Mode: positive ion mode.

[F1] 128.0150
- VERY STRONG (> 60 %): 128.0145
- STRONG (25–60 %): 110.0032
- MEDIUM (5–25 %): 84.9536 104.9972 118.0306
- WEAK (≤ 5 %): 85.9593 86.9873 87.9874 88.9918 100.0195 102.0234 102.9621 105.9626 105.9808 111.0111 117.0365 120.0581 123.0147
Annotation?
Composition C5H6NOS+; not identified further. This scan alone may not settle the call. It comes off at 0.2 min.

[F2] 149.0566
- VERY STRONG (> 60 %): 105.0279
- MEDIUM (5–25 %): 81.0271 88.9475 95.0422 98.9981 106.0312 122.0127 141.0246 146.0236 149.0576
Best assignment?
Tentative composition C7H10NaO2+. This scan alone may not settle the call. Some main peaks are unassigned, so the spectrum may be mixed. It comes off at 0.0 min.

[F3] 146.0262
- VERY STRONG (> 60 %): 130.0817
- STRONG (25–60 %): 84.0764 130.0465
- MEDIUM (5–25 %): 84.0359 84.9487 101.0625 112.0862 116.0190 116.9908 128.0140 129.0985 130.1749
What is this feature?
Tentative composition C5H8NO2S+. This ion alone may not settle the call. Some main peaks are unassigned, so the spectrum may be mixed. It comes off at 0.2 min.

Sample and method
Organism or sample type: Homo sapiens
Instrument: maXis
This injection: clinical group: healthy; material: skin
Project: DrugMetabolism
Keywords: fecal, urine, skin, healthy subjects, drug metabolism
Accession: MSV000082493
